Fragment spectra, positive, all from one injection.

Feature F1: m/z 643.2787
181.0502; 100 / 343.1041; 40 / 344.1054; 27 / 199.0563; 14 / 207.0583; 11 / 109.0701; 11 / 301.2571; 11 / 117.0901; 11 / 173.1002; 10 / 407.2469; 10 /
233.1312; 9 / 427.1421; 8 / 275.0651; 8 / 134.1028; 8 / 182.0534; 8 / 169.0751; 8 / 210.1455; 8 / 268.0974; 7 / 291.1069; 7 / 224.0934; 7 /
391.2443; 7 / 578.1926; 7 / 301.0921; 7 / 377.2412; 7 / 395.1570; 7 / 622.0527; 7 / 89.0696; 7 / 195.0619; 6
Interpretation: Ion C34H43O12+, likely [M+H]+ of C34H42O12; structure open. This scan alone may not settle the call. Estimated probability 0.84. Retention 255 s.
Candidates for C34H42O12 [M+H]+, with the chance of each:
- COc1cc(C(=O)OCC2OC(OC(CCCCc3ccc(O)cc3)CCc3ccc(O)cc3)C(O)C(O)C2O)cc(OC)c1O (in silico) (0.11)
- other (0.89)
Assigned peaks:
- 395.1570 = C16H27O11+
- 344.1054 = C22H16O4+•
- 343.1041 = C15H19O9+
- 301.0921 = C13H17O8+
- 291.1069 = C12H19O8+
- 233.1312 = C18H17+
- 181.0502 = C9H9O4+
- 117.0901 = C6H13O2+

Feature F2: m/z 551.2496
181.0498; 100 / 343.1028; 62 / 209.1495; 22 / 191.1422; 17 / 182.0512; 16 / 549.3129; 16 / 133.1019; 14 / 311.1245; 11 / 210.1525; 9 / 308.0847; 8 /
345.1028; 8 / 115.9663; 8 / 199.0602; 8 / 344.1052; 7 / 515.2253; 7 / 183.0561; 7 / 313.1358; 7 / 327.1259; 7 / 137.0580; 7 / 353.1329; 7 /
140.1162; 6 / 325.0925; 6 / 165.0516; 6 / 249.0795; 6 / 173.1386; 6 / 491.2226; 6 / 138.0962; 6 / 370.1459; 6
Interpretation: Tentative composition C28H39O11+. Estimated probability 0.60. Retention 226 s.
Assigned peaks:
- 515.2253 = C28H35O9+
- 343.1028 = C15H19O9+
- 327.1259 = C12H23O10+
- 325.0925 = C15H17O8+
- 199.0602 = C9H11O5+
- 191.1422 = C13H19O+
- 181.0498 = C9H9O4+
- 133.1019 = C10H13+

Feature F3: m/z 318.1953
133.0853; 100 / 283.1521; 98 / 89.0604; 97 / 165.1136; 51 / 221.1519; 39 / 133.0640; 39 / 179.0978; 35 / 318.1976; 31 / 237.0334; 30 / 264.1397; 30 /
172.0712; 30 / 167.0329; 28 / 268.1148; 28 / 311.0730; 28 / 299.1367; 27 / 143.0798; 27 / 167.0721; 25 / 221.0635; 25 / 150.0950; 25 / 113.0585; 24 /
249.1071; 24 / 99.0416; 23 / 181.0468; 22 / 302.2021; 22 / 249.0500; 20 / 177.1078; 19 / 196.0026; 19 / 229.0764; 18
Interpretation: Small ions: 89.0604 C4H9O2+. Retention 191 s.

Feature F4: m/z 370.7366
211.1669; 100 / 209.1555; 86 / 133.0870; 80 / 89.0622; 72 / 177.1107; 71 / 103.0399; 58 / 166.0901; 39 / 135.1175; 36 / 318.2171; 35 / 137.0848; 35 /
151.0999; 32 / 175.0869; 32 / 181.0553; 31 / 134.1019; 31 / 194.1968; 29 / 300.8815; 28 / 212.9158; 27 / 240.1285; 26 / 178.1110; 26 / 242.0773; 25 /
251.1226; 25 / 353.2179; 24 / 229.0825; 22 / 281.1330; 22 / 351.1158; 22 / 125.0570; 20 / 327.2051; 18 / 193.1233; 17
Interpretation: Small ions: 135.1175 C10H15+. Retention 198 s.

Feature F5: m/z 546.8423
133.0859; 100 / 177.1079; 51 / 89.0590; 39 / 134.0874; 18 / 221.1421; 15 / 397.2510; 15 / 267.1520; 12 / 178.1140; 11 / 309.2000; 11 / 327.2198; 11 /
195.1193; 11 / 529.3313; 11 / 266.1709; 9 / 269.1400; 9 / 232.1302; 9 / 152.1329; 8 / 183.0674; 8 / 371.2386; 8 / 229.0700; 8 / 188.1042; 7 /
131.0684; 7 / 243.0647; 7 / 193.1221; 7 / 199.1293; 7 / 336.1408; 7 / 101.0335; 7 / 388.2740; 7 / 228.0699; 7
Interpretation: Small ions: 101.0335 C3H5N2O2+, 89.0590 C4H9O2+. Retention 220 s.

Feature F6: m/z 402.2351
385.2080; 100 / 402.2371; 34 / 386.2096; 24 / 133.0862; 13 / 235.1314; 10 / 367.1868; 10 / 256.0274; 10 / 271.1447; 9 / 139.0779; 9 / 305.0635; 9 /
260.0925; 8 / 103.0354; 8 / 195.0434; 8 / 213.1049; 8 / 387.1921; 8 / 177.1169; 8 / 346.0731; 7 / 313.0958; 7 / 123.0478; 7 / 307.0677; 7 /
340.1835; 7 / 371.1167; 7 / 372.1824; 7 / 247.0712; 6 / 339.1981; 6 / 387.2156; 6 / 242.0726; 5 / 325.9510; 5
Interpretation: Tentative composition C20H33N3NaO4+. This scan alone may not settle the call. Estimated probability 0.75. Retention 159 s.
Assigned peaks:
- 402.2371 = C20H33N3NaO4+ precursor
- 385.2080 = C20H30N2NaO4+
- 195.0434 = C13H7O2+

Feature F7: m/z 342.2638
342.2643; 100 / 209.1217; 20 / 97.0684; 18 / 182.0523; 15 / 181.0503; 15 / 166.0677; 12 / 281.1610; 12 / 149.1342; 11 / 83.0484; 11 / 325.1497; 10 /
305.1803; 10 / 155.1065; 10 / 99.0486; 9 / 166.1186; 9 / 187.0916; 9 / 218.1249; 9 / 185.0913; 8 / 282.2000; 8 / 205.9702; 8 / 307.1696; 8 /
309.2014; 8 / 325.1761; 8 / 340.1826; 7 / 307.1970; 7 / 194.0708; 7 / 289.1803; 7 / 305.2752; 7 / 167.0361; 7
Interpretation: Tentative composition C19H36NO4+. This scan alone may not settle the call. Retention 227 s.

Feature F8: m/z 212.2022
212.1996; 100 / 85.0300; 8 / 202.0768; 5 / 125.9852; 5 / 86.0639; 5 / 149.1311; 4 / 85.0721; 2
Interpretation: Tentative composition C13H26NO+. This scan alone may not settle the call. Retention 247 s.

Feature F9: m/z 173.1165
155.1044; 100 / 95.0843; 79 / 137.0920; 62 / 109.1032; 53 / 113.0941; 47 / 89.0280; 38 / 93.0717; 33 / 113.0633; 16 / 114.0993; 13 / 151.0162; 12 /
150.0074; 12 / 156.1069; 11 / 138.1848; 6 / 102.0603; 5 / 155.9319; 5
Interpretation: Tentative composition C9H17O3+. This scan alone may not settle the call. Retention 222 s.

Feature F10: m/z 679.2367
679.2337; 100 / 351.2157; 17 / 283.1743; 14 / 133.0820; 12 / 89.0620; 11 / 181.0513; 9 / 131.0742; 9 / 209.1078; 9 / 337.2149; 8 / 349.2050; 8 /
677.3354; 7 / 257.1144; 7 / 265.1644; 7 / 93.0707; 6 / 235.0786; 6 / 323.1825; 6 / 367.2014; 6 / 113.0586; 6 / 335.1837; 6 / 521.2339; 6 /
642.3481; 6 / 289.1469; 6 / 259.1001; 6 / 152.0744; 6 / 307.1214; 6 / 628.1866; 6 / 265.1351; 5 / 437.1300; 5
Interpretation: Tentative composition C34H40NaO13+. Another ion of the same compound would help confirm this. Estimated probability 0.73. Retention 233 s.
Assigned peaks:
- 679.2337 = C34H40NaO13+ precursor
- 437.1300 = C17H25O13+
- 367.2014 = C25H28NaO+
- 283.1743 = C12H27O7+
- 265.1644 = C12H25O6+
- 259.1001 = C8H19O9+
- 257.1144 = C14H18NaO3+
- 235.0786 = C7H16NaO7+
- 113.0586 = C6H9O2+
- 93.0707 = C7H9+

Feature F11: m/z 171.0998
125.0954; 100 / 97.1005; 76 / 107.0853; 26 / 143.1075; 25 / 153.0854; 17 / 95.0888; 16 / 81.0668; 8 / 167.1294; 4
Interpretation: Ion C9H15O3+, likely [M+H]+ of C9H14O3; structure open. Estimated probability 0.85. Retention 195 s.
Candidates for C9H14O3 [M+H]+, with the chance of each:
- 3-butyl-5-hydroxy-5-methylfuran-2-one, CCCCC1=CC(C)(O)OC1=O (0.12)
- 4-butyl-3-hydroxy-2-methyl-2H-furan-5-one, CCCCC1=C(O)C(C)OC1=O (0.04)
- 5-pentanoyloxolan-2-one, CCCCC(=O)C1CCC(=O)O1 (0.04)
- other (0.80)
Assigned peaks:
- 143.1075 = C8H15O2+
- 125.0954 = C8H13O+
- 107.0853 = C8H11+
- 97.1005 = C7H13+

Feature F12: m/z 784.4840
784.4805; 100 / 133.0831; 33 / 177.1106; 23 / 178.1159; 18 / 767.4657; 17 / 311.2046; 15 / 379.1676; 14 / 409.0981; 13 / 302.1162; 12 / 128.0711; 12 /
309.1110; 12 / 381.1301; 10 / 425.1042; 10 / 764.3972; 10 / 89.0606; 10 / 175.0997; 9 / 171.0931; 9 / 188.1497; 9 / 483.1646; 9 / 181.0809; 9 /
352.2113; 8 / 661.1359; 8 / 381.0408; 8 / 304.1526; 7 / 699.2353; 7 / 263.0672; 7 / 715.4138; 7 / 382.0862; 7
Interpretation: Small ions: 128.0711 C6H10NO2+, 89.0606 C4H9O2+. Retention 202 s.

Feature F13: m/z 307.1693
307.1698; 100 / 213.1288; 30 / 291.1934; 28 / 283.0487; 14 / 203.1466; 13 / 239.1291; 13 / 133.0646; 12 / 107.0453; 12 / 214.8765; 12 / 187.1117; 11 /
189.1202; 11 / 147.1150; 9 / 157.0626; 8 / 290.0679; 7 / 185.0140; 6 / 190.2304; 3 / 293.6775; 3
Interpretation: Composition C21H23O2+; not identified further. This scan alone may not settle the call. Retention 225 s.

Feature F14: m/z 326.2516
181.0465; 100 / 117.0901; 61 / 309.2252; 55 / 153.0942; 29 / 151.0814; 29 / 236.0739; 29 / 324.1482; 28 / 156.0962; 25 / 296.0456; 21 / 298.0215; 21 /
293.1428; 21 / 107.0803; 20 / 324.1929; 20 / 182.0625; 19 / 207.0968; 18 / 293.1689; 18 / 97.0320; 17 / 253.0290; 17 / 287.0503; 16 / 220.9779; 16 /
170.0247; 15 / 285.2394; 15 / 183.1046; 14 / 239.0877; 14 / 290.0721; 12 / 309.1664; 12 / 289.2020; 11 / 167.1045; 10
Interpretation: Tentative composition C15H36NO6+. This scan alone may not settle the call. Retention 207 s.

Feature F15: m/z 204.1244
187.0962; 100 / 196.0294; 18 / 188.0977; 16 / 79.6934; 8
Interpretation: Ion C10H14N5+, likely [M+H]+ of C10H13N5; structure open. Estimated probability 0.84. Retention 156 s.
Assigned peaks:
- 187.0962 = C10H11N4+

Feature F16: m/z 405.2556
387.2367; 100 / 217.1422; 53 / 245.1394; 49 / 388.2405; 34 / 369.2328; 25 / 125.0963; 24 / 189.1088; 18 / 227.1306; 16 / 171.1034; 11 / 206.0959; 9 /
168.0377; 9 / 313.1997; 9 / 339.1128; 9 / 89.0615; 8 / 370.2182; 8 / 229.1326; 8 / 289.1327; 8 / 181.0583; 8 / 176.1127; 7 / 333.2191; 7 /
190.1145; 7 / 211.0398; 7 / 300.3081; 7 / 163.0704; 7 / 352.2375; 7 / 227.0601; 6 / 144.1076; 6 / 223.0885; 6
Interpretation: Tentative composition C26H33N2O2+. This scan alone may not settle the call. Some main peaks are unassigned, so the spectrum may be mixed. Retention 257 s.

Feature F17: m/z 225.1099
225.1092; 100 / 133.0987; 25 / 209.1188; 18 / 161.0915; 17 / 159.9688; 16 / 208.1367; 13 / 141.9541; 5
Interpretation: Composition C10H18NaO4+; not identified further. Another ion of the same compound would help confirm this. Retention 219 s.

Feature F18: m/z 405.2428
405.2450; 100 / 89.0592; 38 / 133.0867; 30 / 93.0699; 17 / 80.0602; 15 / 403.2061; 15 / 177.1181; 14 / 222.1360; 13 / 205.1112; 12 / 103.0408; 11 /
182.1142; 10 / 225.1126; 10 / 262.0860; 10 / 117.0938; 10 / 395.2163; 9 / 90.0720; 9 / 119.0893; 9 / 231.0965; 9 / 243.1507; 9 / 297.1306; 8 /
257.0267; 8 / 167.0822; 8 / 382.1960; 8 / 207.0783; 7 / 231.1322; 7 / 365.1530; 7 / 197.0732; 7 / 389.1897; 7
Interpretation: Tentative composition C18H38NaO8+. Another ion of the same compound would help confirm this. Retention 203 s.

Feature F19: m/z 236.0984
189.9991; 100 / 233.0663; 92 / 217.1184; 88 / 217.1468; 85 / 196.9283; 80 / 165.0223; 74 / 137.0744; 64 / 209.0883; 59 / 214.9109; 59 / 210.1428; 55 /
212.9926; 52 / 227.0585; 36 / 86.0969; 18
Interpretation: Neutral losses: HCN to 209.0883. Retention 268 s.

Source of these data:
Organism or sample type: Homo sapiens
MS platform: maXis
Preparation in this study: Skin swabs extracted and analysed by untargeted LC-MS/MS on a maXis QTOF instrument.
Material: skin swab
Clinical group: psoriasis
Dataset: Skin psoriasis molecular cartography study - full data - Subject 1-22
Tags: Skin, Psoriasis
